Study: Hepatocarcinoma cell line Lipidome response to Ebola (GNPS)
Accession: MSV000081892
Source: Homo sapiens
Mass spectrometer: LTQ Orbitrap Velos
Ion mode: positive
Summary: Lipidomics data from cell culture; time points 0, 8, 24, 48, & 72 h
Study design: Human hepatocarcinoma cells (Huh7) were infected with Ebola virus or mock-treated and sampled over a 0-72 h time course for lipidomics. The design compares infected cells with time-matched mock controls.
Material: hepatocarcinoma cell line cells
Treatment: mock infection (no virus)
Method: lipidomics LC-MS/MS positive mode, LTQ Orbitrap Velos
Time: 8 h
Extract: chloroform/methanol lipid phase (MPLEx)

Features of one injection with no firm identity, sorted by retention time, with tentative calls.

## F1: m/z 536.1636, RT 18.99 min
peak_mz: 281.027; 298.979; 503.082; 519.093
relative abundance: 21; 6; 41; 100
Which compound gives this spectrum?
Likely siloxane background ion. This scan alone may not settle the call.

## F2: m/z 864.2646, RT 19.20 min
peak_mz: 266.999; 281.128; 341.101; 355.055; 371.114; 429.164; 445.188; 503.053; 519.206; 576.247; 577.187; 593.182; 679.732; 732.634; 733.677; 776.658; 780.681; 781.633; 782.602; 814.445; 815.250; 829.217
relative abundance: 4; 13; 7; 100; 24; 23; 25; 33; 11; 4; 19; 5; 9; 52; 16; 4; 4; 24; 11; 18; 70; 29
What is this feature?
Likely siloxane background ion. This scan alone may not settle the call.

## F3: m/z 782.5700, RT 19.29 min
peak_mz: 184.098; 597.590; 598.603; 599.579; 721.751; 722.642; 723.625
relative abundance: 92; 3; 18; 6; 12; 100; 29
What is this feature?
Best ion formula, uncertain: C44H81NO8P+. This scan alone may not settle the call. Much of the strong signal is not assigned to this ion.

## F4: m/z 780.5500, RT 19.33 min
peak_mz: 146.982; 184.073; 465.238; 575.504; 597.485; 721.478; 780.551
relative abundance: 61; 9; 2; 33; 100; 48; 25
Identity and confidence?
C42H80NNaO8P+; most likely C42H80NO8P as [M+Na]+. No structure assigned.
Peaks:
  146.982 C2H5NaO4P+
  575.504 C37H67O4+
  721.478 C39H71NaO8P+ loss of C3H9N
  780.551 precursor

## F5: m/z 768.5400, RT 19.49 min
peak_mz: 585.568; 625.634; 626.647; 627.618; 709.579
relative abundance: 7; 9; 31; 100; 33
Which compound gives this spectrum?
Best ion formula, uncertain: C43H77NO8P+. The selected precursor is its M+2 isotope peak.

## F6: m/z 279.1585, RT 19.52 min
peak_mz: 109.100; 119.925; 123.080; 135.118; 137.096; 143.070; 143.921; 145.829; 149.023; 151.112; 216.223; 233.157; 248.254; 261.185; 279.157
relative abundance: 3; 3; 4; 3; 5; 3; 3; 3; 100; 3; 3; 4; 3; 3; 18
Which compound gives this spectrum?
C16H23O4+; most likely C16H22O4 as [M+H]+. No structure assigned. Class: Benzene and substituted derivatives.
Peaks:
  123.080 C8H11O+ loss of C8H12O3
  137.096 C9H13O+ loss of C7H10O3
  149.023 C8H5O3+ loss of C8H18O
  279.157 precursor
Possible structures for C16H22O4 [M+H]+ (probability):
  30% Dibutyl phthalate, CCCCOC(=O)c1ccccc1C(=O)OCCCC
  7% Diisobutyl phthalate, CC(C)COC(=O)c1ccccc1C(=O)OCC(C)C
  5% MEHP, CCCCC(CC)COC(=O)c1ccccc1C(=O)O
  58% something else

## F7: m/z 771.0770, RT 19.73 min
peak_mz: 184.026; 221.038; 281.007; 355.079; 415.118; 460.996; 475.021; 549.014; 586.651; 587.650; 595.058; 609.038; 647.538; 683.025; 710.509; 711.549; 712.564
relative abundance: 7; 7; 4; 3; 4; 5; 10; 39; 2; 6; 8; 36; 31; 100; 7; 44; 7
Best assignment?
Likely siloxane background ion. This scan alone may not settle the call.

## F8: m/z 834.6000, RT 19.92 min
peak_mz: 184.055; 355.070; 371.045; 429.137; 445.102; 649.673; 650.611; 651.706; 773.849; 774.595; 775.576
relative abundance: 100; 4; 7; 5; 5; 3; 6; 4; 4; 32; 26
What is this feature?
Best ion formula, uncertain: C48H85NO8P+. This scan alone may not settle the call. Much of the strong signal is not assigned to this ion.
